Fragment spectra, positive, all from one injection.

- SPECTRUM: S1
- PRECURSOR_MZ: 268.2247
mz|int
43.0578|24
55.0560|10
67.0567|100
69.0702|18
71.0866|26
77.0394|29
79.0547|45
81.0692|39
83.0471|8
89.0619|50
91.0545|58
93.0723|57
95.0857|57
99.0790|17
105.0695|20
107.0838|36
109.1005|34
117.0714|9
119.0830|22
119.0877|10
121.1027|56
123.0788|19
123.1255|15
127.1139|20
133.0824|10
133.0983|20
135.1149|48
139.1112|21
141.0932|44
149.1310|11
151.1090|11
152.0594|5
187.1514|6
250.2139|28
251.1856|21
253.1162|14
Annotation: Ion formula C16H30NO2+; adduct and structure open. A better scan would help confirm this. Much of the strong signal is not assigned to this ion. Retention 6.1 min.

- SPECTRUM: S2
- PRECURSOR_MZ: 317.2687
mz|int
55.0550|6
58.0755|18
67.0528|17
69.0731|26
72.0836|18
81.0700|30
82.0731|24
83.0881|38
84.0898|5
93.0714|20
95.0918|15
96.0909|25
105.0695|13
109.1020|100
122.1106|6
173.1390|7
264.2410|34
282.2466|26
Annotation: Ion C18H37O4+, likely [M+H]+ of C18H36O4; structure open. Retention 6.4 min.

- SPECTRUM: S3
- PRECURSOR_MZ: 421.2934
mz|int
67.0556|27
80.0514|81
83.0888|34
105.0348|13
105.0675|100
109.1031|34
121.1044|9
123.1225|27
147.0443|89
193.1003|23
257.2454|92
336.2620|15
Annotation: Best ion formula, uncertain: C25H41O5+. A better scan would help confirm this. Retention 6.4 min.

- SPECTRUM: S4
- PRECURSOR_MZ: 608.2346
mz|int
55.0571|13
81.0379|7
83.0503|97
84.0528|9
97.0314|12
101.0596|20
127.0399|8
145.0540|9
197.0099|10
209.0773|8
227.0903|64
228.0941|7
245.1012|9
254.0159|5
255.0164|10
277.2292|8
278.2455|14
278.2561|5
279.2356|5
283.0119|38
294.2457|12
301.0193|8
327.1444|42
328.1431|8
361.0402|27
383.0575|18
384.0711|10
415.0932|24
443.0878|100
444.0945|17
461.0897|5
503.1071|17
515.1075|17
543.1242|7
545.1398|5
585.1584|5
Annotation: Best ion formula, uncertain: C29H38NO13+. (p = 0.55). Retention 6.5 min.
Fragment ions: m/z 83.0503 C5H7O+; m/z 101.0596 C5H9O2+; m/z 127.0399 C6H7O3+; m/z 197.0099 C8H5O6+; m/z 227.0903 C11H15O5+; m/z 245.1012 C11H17O6+; m/z 254.0159 C6H8NO10+; m/z 294.2457 C18H32NO2+; m/z 301.0193 C11H9O10+; m/z 327.1444 C16H23O7+; m/z 328.1431 C15H22NO7+; m/z 361.0402 C13H13O12+

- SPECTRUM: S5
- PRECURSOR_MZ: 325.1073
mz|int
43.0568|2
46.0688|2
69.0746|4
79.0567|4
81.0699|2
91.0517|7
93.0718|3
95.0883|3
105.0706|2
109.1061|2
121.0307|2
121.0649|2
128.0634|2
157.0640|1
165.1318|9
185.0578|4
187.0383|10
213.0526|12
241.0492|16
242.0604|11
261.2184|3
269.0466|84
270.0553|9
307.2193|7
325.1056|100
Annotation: Best ion formula, uncertain: C19H17O5+. (p = 0.85). Retention 6.6 min.
Fragment ions: m/z 187.0383 C11H7O3+; m/z 241.0492 C14H9O4+ (C5H8O lost); m/z 269.0466 C15H9O5+ (C4H8 lost); m/z 325.1056 C19H17O5+ precursor

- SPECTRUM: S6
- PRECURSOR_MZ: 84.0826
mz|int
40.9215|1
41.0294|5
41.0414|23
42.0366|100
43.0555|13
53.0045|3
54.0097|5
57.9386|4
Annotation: Mass differences fit C3H6 to 42.0366. By mass alone: 43.0555 C3H7+. No formula scored well. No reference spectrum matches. Retention 6.6 min.

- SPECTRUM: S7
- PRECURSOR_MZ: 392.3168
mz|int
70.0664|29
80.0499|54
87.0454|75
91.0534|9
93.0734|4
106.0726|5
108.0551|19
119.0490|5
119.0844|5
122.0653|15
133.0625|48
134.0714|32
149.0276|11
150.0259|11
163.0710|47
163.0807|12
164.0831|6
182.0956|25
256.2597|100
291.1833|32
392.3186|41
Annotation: By mass alone: 87.0454 C4H7O2+, 80.0499 C5H6N+, 70.0664 C4H8N+. Commonly read as 70.0664 (proline immonium), though other structures fit. No formula scored well. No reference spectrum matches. Retention 6.7 min.

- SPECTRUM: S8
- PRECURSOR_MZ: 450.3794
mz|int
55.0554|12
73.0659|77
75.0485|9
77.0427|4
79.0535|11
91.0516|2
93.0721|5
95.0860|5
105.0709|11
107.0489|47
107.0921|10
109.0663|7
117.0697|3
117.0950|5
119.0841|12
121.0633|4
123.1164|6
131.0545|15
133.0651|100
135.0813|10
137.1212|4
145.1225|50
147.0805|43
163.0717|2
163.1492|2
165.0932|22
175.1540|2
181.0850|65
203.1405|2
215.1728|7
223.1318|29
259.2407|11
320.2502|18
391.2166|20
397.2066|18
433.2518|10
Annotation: By mass alone: 109.0663 C7H9O+, 105.0709 C8H9+, 55.0554 C4H7+. No formula scored well. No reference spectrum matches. Retention 6.9 min.

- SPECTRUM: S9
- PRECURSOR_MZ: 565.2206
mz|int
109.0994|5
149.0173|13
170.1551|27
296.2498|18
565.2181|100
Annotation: Ion formula C30H38KO8+; adduct and structure open. Another ion of the same compound would help confirm this. Retention 7.0 min.

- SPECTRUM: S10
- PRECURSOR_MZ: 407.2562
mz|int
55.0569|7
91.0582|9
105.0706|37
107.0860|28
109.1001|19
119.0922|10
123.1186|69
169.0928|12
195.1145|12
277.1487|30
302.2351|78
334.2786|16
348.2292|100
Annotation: By mass alone: 123.1186 C9H15+, 107.0860 C8H11+, 105.0706 C8H9+. No formula scored well. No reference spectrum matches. Retention 7.1 min.

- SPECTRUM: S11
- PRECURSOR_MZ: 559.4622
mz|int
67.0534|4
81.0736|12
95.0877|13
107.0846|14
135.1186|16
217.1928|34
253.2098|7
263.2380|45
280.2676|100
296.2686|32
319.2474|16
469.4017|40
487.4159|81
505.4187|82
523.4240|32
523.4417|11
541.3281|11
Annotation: Best ion formula, uncertain: C32H63O7+. A better scan would help confirm this. Retention 7.3 min.

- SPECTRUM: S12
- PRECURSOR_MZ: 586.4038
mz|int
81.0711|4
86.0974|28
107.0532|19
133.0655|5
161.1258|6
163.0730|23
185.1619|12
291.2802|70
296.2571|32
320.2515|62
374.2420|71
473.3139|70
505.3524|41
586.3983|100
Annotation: By mass alone: 86.0974 C5H12N+, 81.0711 C6H9+. Commonly read as 86.0974 (leucine or isoleucine immonium), though other structures fit. No formula scored well. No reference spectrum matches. Retention 7.3 min.

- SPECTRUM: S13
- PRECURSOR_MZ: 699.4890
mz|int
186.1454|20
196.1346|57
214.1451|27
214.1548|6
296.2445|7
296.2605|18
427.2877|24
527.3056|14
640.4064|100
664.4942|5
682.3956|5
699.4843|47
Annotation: Ion formula C36H67N4O9+; adduct and structure open. A better scan would help confirm this. (p = 0.91). Retention 7.3 min.
Fragment ions: m/z 196.1346 C11H18NO2+; m/z 214.1451 C11H20NO3+; m/z 214.1548 C10H20N3O2+; m/z 296.2605 C18H34NO2+; m/z 427.2877 C20H43O9+; m/z 527.3056 C25H43N4O8+; m/z 699.4843 C36H67N4O9+ precursor

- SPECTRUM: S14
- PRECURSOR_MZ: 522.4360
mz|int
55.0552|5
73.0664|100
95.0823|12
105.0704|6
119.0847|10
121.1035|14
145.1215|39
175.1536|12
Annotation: Formula candidates: C32H60NO2S+ 0.60. Under C32H60NO2S+: assigned ions: 175.1536 C10H23S+, 145.1215 C8H17O2+, 119.0847 C9H11+, 105.0704 C8H9+, 73.0664 C4H9O+, 55.0552 C4H7+. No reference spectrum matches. Retention 7.4 min.

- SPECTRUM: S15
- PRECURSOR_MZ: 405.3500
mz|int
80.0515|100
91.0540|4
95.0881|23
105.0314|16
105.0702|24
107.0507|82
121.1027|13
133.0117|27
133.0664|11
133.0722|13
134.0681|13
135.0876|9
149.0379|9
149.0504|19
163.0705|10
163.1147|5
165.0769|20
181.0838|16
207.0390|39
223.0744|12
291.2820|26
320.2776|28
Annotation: By mass alone: 121.1027 C9H13+, 105.0702 C8H9+. No formula scored well. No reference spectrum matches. Retention 7.4 min.

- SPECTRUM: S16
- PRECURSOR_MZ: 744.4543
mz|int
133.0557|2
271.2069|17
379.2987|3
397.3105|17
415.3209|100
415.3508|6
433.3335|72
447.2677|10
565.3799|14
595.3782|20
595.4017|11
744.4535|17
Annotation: Best ion formula, uncertain: C38H66NO13+. (p = 0.68). Retention 7.5 min.
Fragment ions: m/z 271.2069 C19H27O+; m/z 397.3105 C27H41O2+; m/z 415.3209 C27H43O3+; m/z 433.3335 C27H45O4+; m/z 565.3799 C32H53O8+; m/z 744.4535 C38H66NO13+ precursor

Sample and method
Source given for the study: unidentified soil organisms
Acquired on: TripleTOF 5600
Sample: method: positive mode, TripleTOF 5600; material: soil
Title: Nitrogen deposition soil samples
Keywords: untargeted soil metabolomics
MassIVE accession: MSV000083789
